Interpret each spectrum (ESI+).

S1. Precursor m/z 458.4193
strong (>30%): 241.2161 [C15H29O2+] 386.3400
medium (5-30%): 95.0853 [C7H11+] 109.1019 [C8H13+] 135.0794 [C9H11O+] 149.0594 161.0961 [C11H13O+] 191.1075 201.1272 203.1411 205.1218 229.1582 230.1620 294.9163 380.0860 399.6840 414.3721
Assignment: C27H56NO4+; most likely C27H52O4 as [M+NH4]+. No structure assigned. RT = 3333 s.
Structure candidates for C27H52O4 [M+NH4]+, most likely first: 2-dodecanoyloxypropyl dodecanoate, CCCCCCCCCCCC(=O)OCC(C)OC(=O)CCCCCCCCCCC: 30%; 3-dodecanoyloxypropyl dodecanoate, CCCCCCCCCCCC(=O)OCCCOC(=O)CCCCCCCCCCC: 7%; other: 63%

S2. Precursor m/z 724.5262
strong (>30%): 146.9813 335.2570 [C21H35O3+] 361.2731 [C23H37O3+] 364.2607 [C18H39NO4P+]
medium (5-30%): 91.0542 [C7H7+] 93.0697 [C7H9+] 95.0853 [C7H11+] 97.0647 [C6H9O+] 105.0695 [C8H9+] 107.0855 [C8H11+] 109.1010 [C8H13+] 117.0694 [C9H9+] 119.0856 [C9H11+] 120.9657 121.1011 [C9H13+] 123.0795 [C8H11O+] 129.0545 [C6H9O3+] 131.0855 [C10H11+] 133.1008 [C10H13+] 135.1167 [C10H15+] 147.1168 [C11H15+] 147.9852 159.1164 [C12H15+] 161.1323 [C12H17+] 177.1638 [C13H21+] 185.1325 [C14H17+] 187.1472 [C14H19+] 203.1792 [C15H23+] 243.2124 266.2834 [C18H36N+] 292.3025 299.0553 337.2757 390.2730 578.5219 600.5038
Assignment: Composition C41H75NO7P+; not identified further. Class: Glycerophospholipids. RT = 3368 s

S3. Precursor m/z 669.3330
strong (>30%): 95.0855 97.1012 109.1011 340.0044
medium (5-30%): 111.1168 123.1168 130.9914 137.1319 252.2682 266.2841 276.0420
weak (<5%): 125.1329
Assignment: Low-mass fragments fit 137.1319 C10H17+, 123.1168 C9H15+, 111.1168 C8H15+, 109.1011 C8H13+, 97.1012 C7H13+, 95.0855 C7H11+. RT = 3428 s

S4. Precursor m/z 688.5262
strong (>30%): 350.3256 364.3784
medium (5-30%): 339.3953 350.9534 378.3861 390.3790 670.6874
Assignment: Composition C38H75NO7P+; not identified further. This scan alone may not settle the call. Much of the strong signal is not assigned to this ion. RT = 3426 s

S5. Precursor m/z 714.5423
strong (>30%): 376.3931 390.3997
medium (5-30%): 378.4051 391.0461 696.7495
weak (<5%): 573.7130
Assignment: Composition C40H77NO7P+; not identified further. This scan alone may not settle the call. Much of the strong signal is not assigned to this ion. RT = 3448 s

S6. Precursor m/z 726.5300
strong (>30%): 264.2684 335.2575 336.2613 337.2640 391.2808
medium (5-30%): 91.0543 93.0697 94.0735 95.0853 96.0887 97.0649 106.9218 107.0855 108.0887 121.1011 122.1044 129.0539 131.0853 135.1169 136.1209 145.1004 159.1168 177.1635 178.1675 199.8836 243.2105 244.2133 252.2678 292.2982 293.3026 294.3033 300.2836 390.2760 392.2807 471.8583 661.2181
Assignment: Low-mass fragments fit 159.1168 C12H15+, 145.1004 C11H13+, 135.1169 C10H15+, 131.0853 C10H11+, 121.1011 C9H13+, 107.0855 C8H11+, 95.0853 C7H11+, 93.0697 C7H9+, 91.0543 C7H7+. RT = 3345 s

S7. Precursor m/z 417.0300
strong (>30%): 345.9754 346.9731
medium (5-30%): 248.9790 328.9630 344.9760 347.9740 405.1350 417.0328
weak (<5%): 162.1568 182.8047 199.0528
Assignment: Reads as inorganic or metal-containing ion. RT = 3376 s

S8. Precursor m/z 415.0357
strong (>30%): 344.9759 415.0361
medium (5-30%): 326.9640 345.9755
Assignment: Reads as inorganic or metal-containing ion. RT = 3371 s

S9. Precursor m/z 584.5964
strong (>30%): 296.3307 [C20H42N+] 440.4457 [C28H58NO2+] 454.4612 [C29H60NO2+] 584.5966 [C37H78NO3+ precursor]
medium (5-30%): 270.2787 [C17H36NO+] 284.2943 [C18H38NO+] 299.3178 394.4400 [C27H56N+] 408.4557 [C28H58N+] 468.4770 [C30H62NO2+] 482.4921 [C31H64NO2+] 496.5083 [C32H66NO2+ loss of C5H12O] 510.5237 [C33H68NO2+ loss of C4H10O] 524.5389 [C34H70NO2+ loss of C3H8O] 528.3665 538.5544 [C35H72NO2+ loss of C2H6O] 566.5862 [C37H76NO2+ loss of H2O]
weak (<5%): 172.1692 [C10H22NO+] 186.1850 [C11H24NO+] 242.2477 [C15H32NO+] 256.2630 [C16H34NO+] 282.3157 [C19H40N+] 310.3102 [C20H40NO+] 312.3255 [C20H42NO+] 328.3208 [C20H42NO2+] 410.4347 [C27H56NO+] 422.4711 [C29H60N+] 436.4875 [C30H62N+] 450.5023 [C31H64N+] 464.5185 [C32H66N+] 478.5354 [C33H68N+] 480.5138 [C32H66NO+] 492.5489 [C34H70N+ loss of C3H8O3] 506.5654 [C35H72N+ loss of C2H6O3] 550.5921 552.5698 [C36H74NO2+ loss of CH4O]
Assignment: Best ion formula, uncertain: C37H78NO3+. RT = 3464 s

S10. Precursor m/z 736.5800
strong (>30%): 184.0732 [C5H15NO4P+]
medium (5-30%): 185.0769 186.0775
Assignment: A weak lead: PC O-32:0;O, C40H82NO8P, [M+H]+. RT = 3353 s

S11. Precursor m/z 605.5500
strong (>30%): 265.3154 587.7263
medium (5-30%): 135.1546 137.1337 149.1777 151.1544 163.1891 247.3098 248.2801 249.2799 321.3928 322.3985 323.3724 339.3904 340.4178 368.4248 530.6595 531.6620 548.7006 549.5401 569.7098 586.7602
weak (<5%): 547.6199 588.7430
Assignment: Composition C39H73O4+; not identified further. This scan alone may not settle the call. RT = 3460 s

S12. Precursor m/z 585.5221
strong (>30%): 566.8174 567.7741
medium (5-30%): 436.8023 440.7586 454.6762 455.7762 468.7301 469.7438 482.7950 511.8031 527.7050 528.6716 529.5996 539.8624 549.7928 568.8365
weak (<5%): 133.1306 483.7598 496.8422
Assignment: Composition C39H69O3+; not identified further. Another ion of the same compound would help confirm this. Much of the strong signal is not assigned to this ion. RT = 3417 s

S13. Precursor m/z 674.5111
strong (>30%): 390.3867
medium (5-30%): 285.3326 336.3643 [C23H46N+] 364.4026 391.0897 617.5955 618.5646 656.7476
weak (<5%): 339.3910
Assignment: Best ion formula, uncertain: C37H73NO7P+. RT = 3329 s

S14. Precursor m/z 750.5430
strong (>30%): 184.0730 [C5H15NO4P+]
medium (5-30%): 185.0767 186.0772 359.2576 [C23H35O3+] 361.2728 [C23H37O3+]
weak (<5%): 95.0854 [C7H11+] 292.2994 [C20H38N+]
Assignment: Best ion formula, uncertain: C43H77NO7P+. Class: Glycerophospholipids. RT = 3448 s

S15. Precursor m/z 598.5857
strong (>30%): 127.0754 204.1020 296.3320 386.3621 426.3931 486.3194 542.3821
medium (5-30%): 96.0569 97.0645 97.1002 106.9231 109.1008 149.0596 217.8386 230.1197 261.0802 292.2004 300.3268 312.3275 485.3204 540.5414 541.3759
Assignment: Low-mass fragments fit 109.1008 C8H13+, 97.1002 C7H13+. RT = 3462 s

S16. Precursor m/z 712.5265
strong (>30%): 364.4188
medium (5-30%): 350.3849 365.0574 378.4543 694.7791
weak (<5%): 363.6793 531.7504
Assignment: Composition C40H75NO7P+; not identified further. This scan alone may not settle the call. Much of the strong signal is not assigned to this ion. RT = 3415 s

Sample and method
Sample origin: Homo sapiens
Mass spectrometer: LTQ Orbitrap Velos
Sample metadata: method: lipidomics LC-MS/MS positive mode, HSS T3 column, LTQ Orbitrap Velos; treatment: mock infection; time: 24 h; material: primary human airway epithelial cells
Study: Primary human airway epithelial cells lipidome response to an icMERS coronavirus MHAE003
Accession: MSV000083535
